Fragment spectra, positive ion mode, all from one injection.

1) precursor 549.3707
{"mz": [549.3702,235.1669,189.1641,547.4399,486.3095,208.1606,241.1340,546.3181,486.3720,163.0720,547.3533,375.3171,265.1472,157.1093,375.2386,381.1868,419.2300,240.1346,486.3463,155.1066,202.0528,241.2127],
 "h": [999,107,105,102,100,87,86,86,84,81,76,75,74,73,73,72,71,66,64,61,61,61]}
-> Tentative composition C30H54NaO7+. Another ion of the same compound would help confirm this. Eluted at 7.9 min.

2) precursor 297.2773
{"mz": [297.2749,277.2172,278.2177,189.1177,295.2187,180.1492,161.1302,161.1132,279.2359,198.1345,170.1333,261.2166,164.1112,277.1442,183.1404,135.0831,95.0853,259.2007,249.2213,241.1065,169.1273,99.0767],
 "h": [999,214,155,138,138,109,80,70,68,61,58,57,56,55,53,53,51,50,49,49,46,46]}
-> No confident match or formula. Eluted at 7.9 min.

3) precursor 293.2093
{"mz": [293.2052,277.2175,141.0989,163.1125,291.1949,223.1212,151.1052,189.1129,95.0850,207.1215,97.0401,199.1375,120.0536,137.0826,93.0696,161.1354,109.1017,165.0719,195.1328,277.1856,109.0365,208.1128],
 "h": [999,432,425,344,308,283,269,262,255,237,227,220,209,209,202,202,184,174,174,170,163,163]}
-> Fragments with one fitting formula: 109.1017 C8H13+. Eluted at 7.9 min.

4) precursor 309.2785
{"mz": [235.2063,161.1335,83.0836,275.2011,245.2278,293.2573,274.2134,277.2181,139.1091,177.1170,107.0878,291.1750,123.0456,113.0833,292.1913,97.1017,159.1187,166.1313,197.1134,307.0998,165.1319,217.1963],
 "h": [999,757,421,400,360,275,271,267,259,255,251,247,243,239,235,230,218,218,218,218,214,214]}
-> Tentative composition C20H37O2+. Much of the strong signal is not assigned to this ion. Eluted at 7.9 min.

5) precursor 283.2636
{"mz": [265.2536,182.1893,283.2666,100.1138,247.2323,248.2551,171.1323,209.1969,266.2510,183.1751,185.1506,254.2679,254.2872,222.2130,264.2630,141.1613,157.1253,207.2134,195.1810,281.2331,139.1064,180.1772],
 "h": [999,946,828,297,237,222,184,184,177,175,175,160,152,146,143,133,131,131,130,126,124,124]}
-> Tentatively the lipid FA 18:1 (C18H34O2, [M+H]+). Eluted at 7.9 min.

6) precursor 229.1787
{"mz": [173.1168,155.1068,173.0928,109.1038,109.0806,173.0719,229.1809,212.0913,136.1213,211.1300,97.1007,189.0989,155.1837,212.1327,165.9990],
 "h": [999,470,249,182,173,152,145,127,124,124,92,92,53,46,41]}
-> Tentative composition C13H25O3+. (p = 0.68). Eluted at 7.9 min.
Peak formulas, by exact mass: 97.1007: C7H13+; 155.1068: C9H15O2+; 173.1168: C9H17O3+; 229.1809: C13H25O3+ (precursor)
Structure candidates for C13H24O3 [M+H]+, most likely first: butyl 8-oxononanoate, CCCCOC(=O)CCCCCCC(C)=O, p=0.04; butyl 9-oxononanoate, CCCCOC(=O)CCCCCCCC=O, p=0.04; butyl 4-oxononanoate, CCCCCC(=O)CCC(=O)OCCCC, p=0.03; not listed, p=0.89

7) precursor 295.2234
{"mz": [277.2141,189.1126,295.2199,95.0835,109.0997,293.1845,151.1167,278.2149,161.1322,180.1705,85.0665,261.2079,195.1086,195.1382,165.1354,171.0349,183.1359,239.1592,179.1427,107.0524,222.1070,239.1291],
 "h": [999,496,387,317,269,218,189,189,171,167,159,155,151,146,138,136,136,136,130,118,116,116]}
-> The ion is C18H31O3+. This scan alone may not settle the call. Eluted at 7.9 min.

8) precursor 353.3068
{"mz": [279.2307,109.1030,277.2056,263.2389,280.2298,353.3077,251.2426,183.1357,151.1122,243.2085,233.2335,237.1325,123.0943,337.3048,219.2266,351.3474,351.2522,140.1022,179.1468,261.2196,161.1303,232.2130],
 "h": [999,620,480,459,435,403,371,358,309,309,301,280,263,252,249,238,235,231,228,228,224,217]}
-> Tentative composition C22H41O3+. This scan alone may not settle the call. Much of the strong signal is not assigned to this ion. Eluted at 7.9 min.

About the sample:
Organism or sample type: Homo sapiens
Mass spectrometer: maXis
Treatment: decomposition of donor body outdoors
Clinical group: deceased
Extract: 80% methanol
Method: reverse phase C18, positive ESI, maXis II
Material: skin swab
Study: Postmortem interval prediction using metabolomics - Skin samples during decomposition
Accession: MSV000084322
